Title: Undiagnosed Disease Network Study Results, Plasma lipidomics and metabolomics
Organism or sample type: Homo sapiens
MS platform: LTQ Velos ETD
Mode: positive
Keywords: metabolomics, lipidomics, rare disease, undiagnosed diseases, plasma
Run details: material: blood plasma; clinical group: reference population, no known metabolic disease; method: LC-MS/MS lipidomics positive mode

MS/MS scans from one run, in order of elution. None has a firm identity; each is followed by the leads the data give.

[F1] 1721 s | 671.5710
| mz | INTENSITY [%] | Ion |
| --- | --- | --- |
| 303.229 | 100 | C18H32NaO2+ |
| 671.573 | 84 | C45H76NaO2+ precursor |
| 369.351 | 15 | C27H45+ |
| 304.232 | 14 |  |
| 161.132 | 5 | C12H17+ |
| 147.117 | 5 | C11H15+ |
| 370.354 | 3 |  |
| 149.132 | 3 |  |
| 135.117 | 3 |  |
| 175.148 | 3 |  |
| 109.101 | 2 |  |
| 95.085 | 2 |  |
Call: Tentatively the lipid CE 18:2 (C45H76O2, [M+Na]+).

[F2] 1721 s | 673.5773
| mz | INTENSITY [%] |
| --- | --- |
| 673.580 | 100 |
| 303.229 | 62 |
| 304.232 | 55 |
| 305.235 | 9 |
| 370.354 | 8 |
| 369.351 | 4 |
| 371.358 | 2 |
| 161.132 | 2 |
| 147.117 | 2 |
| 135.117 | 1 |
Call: Best ion formula, uncertain: C45H76NaO2+. The selected precursor is its M+2 isotope peak.

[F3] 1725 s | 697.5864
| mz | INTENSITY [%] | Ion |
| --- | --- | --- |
| 329.245 | 100 | C20H34NaO2+ |
| 697.588 | 80 | C47H78NaO2+ precursor |
| 369.351 | 14 | C27H45+ |
| 161.132 | 5 | C12H17+ |
| 147.117 | 5 | C11H15+ |
| 135.117 | 3 |  |
| 175.148 | 3 |  |
| 109.101 | 2 |  |
| 149.132 | 2 |  |
| 311.294 | 2 |  |
Call: Ion C47H78NaO2+, likely [M+Na]+ of C47H78O2; structure open. Class: Steroids and steroid derivatives.

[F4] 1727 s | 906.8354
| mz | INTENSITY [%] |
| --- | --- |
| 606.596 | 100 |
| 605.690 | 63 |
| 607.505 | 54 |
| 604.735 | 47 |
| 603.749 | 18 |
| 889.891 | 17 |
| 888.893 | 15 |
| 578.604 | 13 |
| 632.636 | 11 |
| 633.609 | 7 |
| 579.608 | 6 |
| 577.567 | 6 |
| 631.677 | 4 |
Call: Composition C57H110NO6+; not identified further. The selected precursor is its M+2 isotope peak.

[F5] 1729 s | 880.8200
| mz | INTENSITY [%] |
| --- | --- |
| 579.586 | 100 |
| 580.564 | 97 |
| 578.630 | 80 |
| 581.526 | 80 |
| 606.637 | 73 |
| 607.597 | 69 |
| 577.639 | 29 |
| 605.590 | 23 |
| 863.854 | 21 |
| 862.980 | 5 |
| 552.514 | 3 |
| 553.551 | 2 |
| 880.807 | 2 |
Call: Best ion formula, uncertain: C55H108NO6+. The selected precursor is its M+2 isotope peak.

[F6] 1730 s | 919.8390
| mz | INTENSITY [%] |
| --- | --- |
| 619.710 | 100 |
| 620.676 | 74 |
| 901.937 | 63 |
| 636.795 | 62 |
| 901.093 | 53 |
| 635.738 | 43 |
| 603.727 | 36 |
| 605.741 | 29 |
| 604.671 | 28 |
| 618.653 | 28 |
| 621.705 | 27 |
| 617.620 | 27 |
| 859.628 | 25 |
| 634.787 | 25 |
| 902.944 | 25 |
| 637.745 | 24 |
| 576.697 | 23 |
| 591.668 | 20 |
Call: Best ion formula, uncertain: C57H111N2O6+. Another ion of the same compound would help confirm this.

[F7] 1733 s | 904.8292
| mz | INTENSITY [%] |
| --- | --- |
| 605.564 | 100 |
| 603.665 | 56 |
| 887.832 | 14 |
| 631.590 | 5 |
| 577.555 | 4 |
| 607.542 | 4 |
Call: Best ion formula, uncertain: C57H110NO6+.

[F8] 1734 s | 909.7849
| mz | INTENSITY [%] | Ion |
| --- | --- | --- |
| 627.604 | 100 |  |
| 625.629 | 72 | C44H81O+ |
| 628.599 | 9 |  |
| 605.628 | 9 |  |
| 626.607 | 7 |  |
| 653.620 | 7 |  |
| 603.568 | 6 |  |
| 599.551 | 4 |  |
| 629.673 | 4 |  |
Call: Ion C57H106NaO6+, likely [M+Na]+ of C57H106O6; structure open. This scan alone may not settle the call.

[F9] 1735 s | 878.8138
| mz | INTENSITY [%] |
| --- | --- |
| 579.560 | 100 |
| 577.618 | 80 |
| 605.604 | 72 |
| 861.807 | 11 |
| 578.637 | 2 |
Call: Best ion formula, uncertain: C55H108NO6+.

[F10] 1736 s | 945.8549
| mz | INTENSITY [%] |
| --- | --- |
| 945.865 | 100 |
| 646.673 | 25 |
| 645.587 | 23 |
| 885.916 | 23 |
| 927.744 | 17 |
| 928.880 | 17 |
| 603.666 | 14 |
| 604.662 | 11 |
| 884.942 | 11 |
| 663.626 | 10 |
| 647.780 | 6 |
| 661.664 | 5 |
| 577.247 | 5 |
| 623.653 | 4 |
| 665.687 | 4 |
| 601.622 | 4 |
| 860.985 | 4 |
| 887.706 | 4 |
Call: Best ion formula, uncertain: C59H113N2O6+. Another ion of the same compound would help confirm this.

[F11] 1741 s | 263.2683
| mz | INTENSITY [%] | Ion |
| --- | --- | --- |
| 132.138 | 100 | C7H18NO+ (C7H17NO lost) |
| 245.226 | 4 |  |
| 104.992 | 3 |  |
| 146.154 | 2 |  |
Call: Best ion formula, uncertain: C14H35N2O2+.

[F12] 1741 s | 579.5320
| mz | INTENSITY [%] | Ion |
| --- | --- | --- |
| 579.533 | 100 | C37H71O4+ precursor |
| 95.085 | 35 | C7H11+ |
| 109.101 | 27 | C8H13+ |
| 97.101 | 15 | C7H13+ |
| 123.117 | 15 | C9H15+ |
| 239.237 | 13 | C16H31O+ |
| 137.132 | 9 | C10H17+ |
| 111.116 | 8 | C8H15+ |
| 267.268 | 7 | C18H35O+ |
| 151.148 | 3 | C11H19+ |
| 135.116 | 3 | C10H15+ |
| 121.101 | 3 | C9H13+ |
| 165.164 | 3 | C12H21+ |
| 221.226 | 3 | C16H29+ |
| 125.132 | 2 | C9H17+ |
| 265.252 | 2 | C18H33O+ |
| 266.256 | 2 |  |
| 110.104 | 2 |  |
Call: Best ion formula, uncertain: C37H71O4+.

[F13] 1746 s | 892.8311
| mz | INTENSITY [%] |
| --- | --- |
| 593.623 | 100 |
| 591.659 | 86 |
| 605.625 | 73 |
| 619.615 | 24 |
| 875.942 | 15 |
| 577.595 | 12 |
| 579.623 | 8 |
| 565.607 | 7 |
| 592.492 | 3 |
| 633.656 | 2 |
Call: Best ion formula, uncertain: C56H110NO6+. This scan alone may not settle the call.

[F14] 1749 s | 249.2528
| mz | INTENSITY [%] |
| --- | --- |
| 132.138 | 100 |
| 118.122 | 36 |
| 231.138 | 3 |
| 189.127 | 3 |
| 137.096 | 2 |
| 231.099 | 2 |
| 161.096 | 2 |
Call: Fragments with one fitting formula: 132.138 C7H18NO+, 118.122 C6H16NO+. Formula: undetermined. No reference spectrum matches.

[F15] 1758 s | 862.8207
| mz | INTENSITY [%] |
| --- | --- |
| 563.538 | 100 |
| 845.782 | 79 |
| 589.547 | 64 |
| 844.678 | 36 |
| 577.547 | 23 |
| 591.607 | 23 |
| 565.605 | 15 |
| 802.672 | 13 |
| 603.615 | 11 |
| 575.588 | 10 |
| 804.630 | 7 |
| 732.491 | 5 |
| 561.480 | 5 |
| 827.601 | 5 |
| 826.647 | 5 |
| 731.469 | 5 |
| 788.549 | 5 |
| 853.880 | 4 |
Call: Best ion formula, uncertain: C55H108NO5+.

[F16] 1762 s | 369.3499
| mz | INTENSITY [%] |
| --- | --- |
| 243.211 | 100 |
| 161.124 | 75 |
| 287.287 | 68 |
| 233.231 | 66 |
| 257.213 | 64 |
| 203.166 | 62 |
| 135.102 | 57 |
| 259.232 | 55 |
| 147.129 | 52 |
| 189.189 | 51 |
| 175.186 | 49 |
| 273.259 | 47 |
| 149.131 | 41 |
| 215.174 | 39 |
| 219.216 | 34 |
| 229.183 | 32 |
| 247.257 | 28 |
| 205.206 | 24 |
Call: Best ion formula, uncertain: C27H45+. This scan alone may not settle the call. Much of the strong signal is not assigned to this ion.

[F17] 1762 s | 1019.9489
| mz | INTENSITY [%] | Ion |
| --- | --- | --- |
| 1019.949 | 100 | C72H123O2+ precursor |
| 369.351 | 35 | C27H45+ |
| 737.694 | 13 | C54H89+ |
| 161.132 | 11 | C12H17+ |
| 147.117 | 11 | C11H15+ |
| 95.085 | 11 | C7H11+ |
| 135.117 | 10 | C10H15+ |
| 149.132 | 10 | C11H17+ |
| 689.623 | 9 | C48H81O2+ |
| 109.101 | 9 | C8H13+ |
| 175.148 | 8 | C13H19+ |
| 697.664 | 8 | C51H85+ |
| 123.117 | 6 | C9H15+ |
| 163.148 | 6 | C12H19+ |
| 121.101 | 5 | C9H13+ |
| 743.666 | 5 | C52H87O2+ |
| 247.242 | 5 | C18H31+ |
| 243.210 | 5 | C18H27+ |
Call: Ion C72H123O2+, likely [M+H]+ of C72H122O2; structure open. This scan alone may not settle the call.
Candidates for C72H122O2 [M+H]+, with the chance of each: CC(C)CCCC(C)C1CCC2C3CC=C4CC(CCCCCCCCC=CCCCCCCCC(=O)OC5CCC6(C)C(=CCC7C6CCC6(C)C(C(C)CCCC(C)C)CCC76)C5)CCC4(C)C3CCC12C 0.25; other 0.75

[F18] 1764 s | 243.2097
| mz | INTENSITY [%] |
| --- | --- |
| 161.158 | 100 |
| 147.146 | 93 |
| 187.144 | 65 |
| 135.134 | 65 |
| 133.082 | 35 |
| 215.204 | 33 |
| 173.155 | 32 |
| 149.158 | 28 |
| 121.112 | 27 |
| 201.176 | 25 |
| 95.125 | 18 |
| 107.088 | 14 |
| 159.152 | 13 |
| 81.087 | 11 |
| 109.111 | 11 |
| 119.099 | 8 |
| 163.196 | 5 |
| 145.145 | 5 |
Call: Composition C18H27+; not identified further. This scan alone may not settle the call. Much of the strong signal is not assigned to this ion.

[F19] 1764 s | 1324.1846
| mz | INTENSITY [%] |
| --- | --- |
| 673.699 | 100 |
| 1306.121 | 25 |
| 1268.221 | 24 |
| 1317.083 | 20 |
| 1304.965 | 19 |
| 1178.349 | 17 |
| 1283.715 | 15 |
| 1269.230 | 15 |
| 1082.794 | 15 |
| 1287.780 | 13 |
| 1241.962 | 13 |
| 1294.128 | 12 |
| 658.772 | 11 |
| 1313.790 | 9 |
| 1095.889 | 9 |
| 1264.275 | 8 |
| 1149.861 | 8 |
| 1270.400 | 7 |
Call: Best ion formula, uncertain: C90H156NaO4+. Another ion of the same compound would help confirm this. Much of the strong signal is not assigned to this ion.

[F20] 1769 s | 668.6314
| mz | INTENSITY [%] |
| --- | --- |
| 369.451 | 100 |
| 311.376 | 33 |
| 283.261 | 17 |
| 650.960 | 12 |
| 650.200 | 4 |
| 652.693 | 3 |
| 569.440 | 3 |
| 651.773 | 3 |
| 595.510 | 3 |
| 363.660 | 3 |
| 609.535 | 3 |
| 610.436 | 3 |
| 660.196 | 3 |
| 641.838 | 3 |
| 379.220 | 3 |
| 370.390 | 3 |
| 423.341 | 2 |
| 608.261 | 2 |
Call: Best ion formula, uncertain: C45H82NO2+. This scan alone may not settle the call.

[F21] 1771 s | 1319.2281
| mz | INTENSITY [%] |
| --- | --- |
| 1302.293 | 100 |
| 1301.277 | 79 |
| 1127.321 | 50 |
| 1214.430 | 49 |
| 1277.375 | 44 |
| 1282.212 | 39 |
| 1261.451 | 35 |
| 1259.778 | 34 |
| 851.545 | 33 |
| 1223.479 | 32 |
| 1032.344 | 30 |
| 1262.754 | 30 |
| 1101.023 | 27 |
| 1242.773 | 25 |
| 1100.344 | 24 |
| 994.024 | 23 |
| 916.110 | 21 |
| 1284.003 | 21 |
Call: Best ion formula, uncertain: C90H160NO4+. Another ion of the same compound would help confirm this.

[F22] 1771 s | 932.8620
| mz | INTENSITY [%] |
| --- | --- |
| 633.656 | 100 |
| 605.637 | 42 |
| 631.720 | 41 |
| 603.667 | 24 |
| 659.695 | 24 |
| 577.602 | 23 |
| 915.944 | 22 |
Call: Best ion formula, uncertain: C59H114NO6+.

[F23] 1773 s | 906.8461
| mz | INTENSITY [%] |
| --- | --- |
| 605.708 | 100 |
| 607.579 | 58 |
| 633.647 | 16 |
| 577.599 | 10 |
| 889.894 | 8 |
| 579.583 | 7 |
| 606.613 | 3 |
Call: Best ion formula, uncertain: C57H112NO6+. This scan alone may not settle the call.

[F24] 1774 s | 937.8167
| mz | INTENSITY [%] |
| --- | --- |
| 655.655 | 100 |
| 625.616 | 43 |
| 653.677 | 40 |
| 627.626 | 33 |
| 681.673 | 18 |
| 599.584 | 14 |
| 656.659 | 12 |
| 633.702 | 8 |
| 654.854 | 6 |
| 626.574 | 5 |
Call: Composition C59H110NaO6+; not identified further. This scan alone may not settle the call.

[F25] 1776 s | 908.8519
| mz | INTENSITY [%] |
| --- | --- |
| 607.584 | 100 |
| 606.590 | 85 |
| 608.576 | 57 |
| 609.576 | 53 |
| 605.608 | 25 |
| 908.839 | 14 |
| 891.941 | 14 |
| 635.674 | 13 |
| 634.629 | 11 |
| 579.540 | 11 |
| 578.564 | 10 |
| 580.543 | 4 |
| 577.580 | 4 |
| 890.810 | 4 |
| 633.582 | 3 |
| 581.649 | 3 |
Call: Composition C57H112NO6+; not identified further. The selected precursor is its M+2 isotope peak.
